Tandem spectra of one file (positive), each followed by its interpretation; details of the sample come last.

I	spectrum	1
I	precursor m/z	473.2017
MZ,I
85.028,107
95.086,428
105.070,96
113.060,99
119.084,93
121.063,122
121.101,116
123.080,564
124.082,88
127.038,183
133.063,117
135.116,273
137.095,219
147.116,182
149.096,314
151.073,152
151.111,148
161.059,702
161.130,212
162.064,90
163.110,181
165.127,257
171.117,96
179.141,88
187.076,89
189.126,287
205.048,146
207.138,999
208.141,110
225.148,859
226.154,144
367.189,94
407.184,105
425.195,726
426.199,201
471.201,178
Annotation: Ion C22H33O11+, likely [M+H]+ of C22H32O11; structure open. This scan alone may not settle the call. Retention 3.7 min.
Peaks:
  85.028: C4H5O2+
  95.086: C7H11+
  105.070: C8H9+
  113.060: C6H9O2+
  119.084: C9H11+
  121.101: C9H13+
  123.080: C8H11O+
  127.038: C6H7O3+
  135.116: C10H15+
  147.116: C11H15+
  149.096: C10H13O+
  151.111: C10H15O+
  161.059: C10H9O2+
  165.127: C11H17O+
  171.117: C13H15+
  207.138: C13H19O2+
  225.148: C13H21O3+

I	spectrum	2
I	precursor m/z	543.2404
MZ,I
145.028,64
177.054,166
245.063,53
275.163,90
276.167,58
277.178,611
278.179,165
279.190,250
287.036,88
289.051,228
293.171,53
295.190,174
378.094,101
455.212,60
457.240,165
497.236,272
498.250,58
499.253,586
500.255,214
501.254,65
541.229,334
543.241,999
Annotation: Ion C24H40NaO12+, likely [M+Na]+ of C24H40O12; structure open. Retention 4.2 min.

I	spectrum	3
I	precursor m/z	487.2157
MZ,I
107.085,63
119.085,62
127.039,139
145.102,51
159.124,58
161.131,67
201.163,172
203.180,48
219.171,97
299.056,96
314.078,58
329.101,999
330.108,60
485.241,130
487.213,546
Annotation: Composition C21H36NaO11+; not identified further. This scan alone may not settle the call. Much of the strong signal is not assigned to this ion. Retention 4.0 min.

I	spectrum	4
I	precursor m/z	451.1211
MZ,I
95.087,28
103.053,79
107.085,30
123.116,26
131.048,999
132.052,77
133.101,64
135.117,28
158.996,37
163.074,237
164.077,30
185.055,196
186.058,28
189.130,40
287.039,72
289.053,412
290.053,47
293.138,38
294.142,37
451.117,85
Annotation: Tentative composition C19H24NaO11+. This ion alone may not settle the call. Retention 3.6 min.
Peaks:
  103.053: C8H7+
  131.048: C9H7O+
  133.101: C10H13+
  163.074: C10H11O2+
  287.039: C11H11O9+
  289.053: C9H14NaO9+
  451.117: C19H24NaO11+ precursor

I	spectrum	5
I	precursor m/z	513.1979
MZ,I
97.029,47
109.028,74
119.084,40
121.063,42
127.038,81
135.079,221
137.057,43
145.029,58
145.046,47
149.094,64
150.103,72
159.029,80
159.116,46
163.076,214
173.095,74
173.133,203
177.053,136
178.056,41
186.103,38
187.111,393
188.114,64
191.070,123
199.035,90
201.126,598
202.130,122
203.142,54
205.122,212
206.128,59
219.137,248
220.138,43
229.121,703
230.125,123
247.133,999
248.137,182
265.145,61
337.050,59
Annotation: Ion C24H33O12+, likely [M+H]+ of C24H32O12; structure open. Class: Prenol lipids. Retention 4.1 min.
Peaks:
  97.029: C5H5O2+
  109.028: C6H5O2+
  127.038: C6H7O3+
  135.079: C9H11O+
  159.029: C6H7O5+
  159.116: C12H15+
  163.076: C10H11O2+
  173.095: C12H13O+
  173.133: C13H17+
  187.111: C13H15O+
  191.070: C11H11O3+
  201.126: C14H17O+
  203.142: C14H19O+
  205.122: C13H17O2+
  219.137: C14H19O2+
  229.121: C15H17O2+
  247.133: C15H19O3+

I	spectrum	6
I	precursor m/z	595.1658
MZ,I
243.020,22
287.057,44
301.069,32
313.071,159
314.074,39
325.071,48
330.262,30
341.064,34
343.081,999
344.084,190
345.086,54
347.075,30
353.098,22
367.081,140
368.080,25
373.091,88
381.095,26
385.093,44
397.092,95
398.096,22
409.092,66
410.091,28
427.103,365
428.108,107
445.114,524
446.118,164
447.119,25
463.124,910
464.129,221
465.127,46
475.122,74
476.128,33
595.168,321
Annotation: Composition C27H31O15+; not identified further. Retention 3.8 min.

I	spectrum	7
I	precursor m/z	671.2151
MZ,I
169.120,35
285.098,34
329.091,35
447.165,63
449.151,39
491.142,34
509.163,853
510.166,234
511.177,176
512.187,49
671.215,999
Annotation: No confident formula. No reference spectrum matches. Retention 3.4 min.

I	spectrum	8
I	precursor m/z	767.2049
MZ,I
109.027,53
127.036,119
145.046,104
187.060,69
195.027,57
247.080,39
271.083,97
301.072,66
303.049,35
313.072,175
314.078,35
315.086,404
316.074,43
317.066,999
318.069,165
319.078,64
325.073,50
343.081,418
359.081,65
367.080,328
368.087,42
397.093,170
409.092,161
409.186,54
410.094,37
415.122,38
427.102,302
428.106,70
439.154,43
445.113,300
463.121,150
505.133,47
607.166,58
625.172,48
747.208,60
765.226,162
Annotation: Tentative composition C34H39O20+. Retention 3.7 min.
Peaks:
  109.027: C6H5O2+
  187.060: C8H11O5+
  315.086: C17H15O6+
  317.066: C16H13O7+
  343.081: C18H15O7+
  359.081: C11H19O13+
  367.080: C20H15O7+
  409.092: C22H17O8+
  409.186: C21H29O8+
  427.102: C22H19O9+
  445.113: C22H21O10+
  463.121: C22H23O11+
  505.133: C24H25O12+
  607.166: C28H31O15+
  625.172: C28H33O16+

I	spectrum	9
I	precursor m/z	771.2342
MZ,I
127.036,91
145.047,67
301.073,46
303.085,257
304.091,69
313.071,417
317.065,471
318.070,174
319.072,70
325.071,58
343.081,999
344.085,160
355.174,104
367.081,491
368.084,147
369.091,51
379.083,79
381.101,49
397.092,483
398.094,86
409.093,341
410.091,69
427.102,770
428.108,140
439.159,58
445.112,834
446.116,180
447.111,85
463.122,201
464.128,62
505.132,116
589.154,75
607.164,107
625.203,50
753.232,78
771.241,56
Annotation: Tentatively 7-O-[alpha-rhamnosyl-(1->2)-glucosyl]isoscoparin, COc1cc(-c2cc(=O)c3c(O)c(C4OC(CO)C(O)C(O)C4O)c(OC4OC(CO)C(O)C(O)C4OC4OC(C)C(O)C(O)C4O)cc3o2)ccc1O or a related isomer (C34H42O20, [M+H]+). Class: Flavonoids. Retention 3.7 min.
Peaks:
  303.085: C16H15O6+
  313.071: C17H13O6+
  317.065: C16H13O7+
  325.071: C18H13O6+
  343.081: C18H15O7+
  355.174: C18H27O7+
  367.081: C20H15O7+
  381.101: C14H21O12+
  397.092: C21H17O8+
  427.102: C22H19O9+
  439.159: C21H27O10+
  445.112: C22H21O10+
  447.111: C18H23O13+
  463.122: C22H23O11+
  505.132: C24H25O12+
  589.154: C28H29O14+
  607.164: C28H31O15+
  771.241: C34H43O20+ precursor

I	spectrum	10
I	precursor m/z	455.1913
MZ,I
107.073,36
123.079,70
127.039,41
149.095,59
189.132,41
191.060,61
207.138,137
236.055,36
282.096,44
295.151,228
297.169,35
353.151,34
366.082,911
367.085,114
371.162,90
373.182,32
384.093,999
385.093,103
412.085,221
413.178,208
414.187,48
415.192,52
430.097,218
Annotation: Composition C22H31O10+; not identified further. This scan alone may not settle the call. Much of the strong signal is not assigned to this ion. Retention 3.7 min.

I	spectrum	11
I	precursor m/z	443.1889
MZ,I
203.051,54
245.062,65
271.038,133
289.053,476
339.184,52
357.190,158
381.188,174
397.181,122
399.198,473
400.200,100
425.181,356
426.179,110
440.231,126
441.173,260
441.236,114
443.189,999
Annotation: Ion C19H32NaO10+, likely [M+Na]+ of C19H32O10; structure open. Retention 4.1 min.

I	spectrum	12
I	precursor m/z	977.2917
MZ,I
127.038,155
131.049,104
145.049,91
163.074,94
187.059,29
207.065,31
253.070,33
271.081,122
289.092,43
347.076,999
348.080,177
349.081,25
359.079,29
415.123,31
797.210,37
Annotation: Tentative composition C45H53O24+. Retention 4.2 min.
Peaks:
  127.038: C6H7O3+
  131.049: C9H7O+
  145.049: C6H9O4+
  163.074: C10H11O2+
  271.081: C12H15O7+
  289.092: C12H17O8+
  347.076: C17H15O8+

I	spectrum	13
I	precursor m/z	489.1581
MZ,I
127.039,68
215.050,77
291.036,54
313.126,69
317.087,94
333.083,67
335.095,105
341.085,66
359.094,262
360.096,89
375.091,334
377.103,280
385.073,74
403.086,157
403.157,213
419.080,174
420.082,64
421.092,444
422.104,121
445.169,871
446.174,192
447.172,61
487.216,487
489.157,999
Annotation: Mass differences fit C3H2O3 to 403.157. Fragments with one fitting formula: 127.039 C6H7O3+. No confident formula. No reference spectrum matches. Retention 3.5 min.

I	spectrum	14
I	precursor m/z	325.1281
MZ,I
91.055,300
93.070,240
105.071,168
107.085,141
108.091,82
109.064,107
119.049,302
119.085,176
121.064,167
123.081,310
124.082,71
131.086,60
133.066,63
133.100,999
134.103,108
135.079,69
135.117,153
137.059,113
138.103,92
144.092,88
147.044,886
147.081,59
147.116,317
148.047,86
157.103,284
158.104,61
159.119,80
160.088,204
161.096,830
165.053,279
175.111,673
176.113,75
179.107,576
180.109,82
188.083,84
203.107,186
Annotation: Ion C16H21O7+, likely [M+H]+ of C16H20O7; structure open. Retention 4.1 min.
Peaks:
  91.055: C7H7+
  93.070: C7H9+
  107.085: C8H11+
  109.064: C7H9O+
  119.049: C8H7O+
  119.085: C9H11+
  121.064: C8H9O+
  123.081: C8H11O+
  131.086: C10H11+
  133.100: C10H13+
  135.117: C10H15+
  137.059: C8H9O2+
  147.044: C9H7O2+
  147.081: C10H11O+
  147.116: C11H15+
  160.088: C11H12O+•
  161.096: C11H13O+
  175.111: C12H15O+
  179.107: C11H15O2+
  203.107: C13H15O2+

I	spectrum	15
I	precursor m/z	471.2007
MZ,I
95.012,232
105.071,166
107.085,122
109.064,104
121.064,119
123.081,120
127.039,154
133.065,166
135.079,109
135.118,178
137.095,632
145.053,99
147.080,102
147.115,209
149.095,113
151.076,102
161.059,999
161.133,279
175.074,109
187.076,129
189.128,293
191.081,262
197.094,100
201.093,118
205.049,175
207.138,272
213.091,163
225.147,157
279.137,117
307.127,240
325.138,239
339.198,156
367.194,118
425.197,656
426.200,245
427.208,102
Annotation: Tentatively Limonin, CC1(C)OC2CC(=O)OCC23C1CC(=O)C1(C)C3CCC2(C)C(c3ccoc3)OC(=O)C3OC321 or a related isomer (C26H30O8, [M+H]+). Retention 3.8 min.
Ranked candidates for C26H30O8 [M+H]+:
  Limonin, CC1(C)OC2CC(=O)OCC23C1CC(=O)C1(C)C3CCC2(C)C(c3ccoc3)OC(=O)C3OC321 0.36
  CC12COC3C1C(C)(C=CC(=O)O2)C1CCC2(C)C(c4ccoc4)OC(=O)C4OC42C1(C)C3O 0.08
  CC1(C)OC2CC(=O)OCC23C1CC(=O)C1(C)C3CCC2(C)C(c3ccco3)OC(=O)C3OC321 0.04
  not listed 0.52
Peaks:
  95.012: C5H3O2+
  107.085: C8H11+
  109.064: C7H9O+
  121.064: C8H9O+
  123.081: C8H11O+
  127.039: C6H7O3+
  133.065: C9H9O+
  137.095: C9H13O+
  147.080: C10H11O+
  149.095: C10H13O+
  151.076: C9H11O2+
  161.059: C10H9O2+
  161.133: C12H17+
  205.049: C11H9O4+
  207.138: C13H19O2+
  213.091: C14H13O2+
  225.147: C13H21O3+
  279.137: C19H19O2+

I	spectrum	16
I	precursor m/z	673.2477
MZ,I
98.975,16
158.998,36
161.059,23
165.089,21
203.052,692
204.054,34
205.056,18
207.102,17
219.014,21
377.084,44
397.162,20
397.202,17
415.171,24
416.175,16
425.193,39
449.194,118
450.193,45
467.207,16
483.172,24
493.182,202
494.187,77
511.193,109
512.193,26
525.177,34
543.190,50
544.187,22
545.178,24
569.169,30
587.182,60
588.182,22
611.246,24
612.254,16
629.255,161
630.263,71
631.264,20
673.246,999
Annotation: Tentatively CC1(C)OC2CC(=O)OCC23C1CC(=O)C1(C)C3CCC(C)(C(OC2OC(CO)C(O)C(O)C2O)c2ccoc2)C12OC2C(=O)O or a related isomer (C32H42O14, [M+Na]+). Class: Prenol lipids. Retention 3.7 min.
Ranked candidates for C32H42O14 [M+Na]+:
  CC1(C)OC2CC(=O)OCC23C1CC(=O)C1(C)C3CCC(C)(C(OC2OC(CO)C(O)C(O)C2O)c2ccoc2)C12OC2C(=O)O 0.55
  Ichangin 4-glucoside, CC(C)(O)C1CC(=O)C2(C)C(CCC3(C)C(c4ccoc4)OC(=O)C4OC432)C12COC(=O)CC2OC1OC(CO)C(O)C(O)C1O 0.05
  not listed 0.40
Peaks:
  203.052: C6H12NaO6+
  377.084: C16H18NaO9+
  493.182: C26H30NaO8+
  511.193: C26H32NaO9+
  629.255: C31H42NaO12+
  673.246: C32H42NaO14+ precursor

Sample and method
Source given for the study: food metagenome
Acquired on: maXis
Sample metadata: method: C18 reverse phase UHPLC, ESI positive, Bruker maXis impact HD; setting: solid material, frozen; material: Tangelo_peel; food category: food_source_plant; extract: ethanol-water (19:1)
Study: GFOP - Food - Beverage - Data set 1
Tags: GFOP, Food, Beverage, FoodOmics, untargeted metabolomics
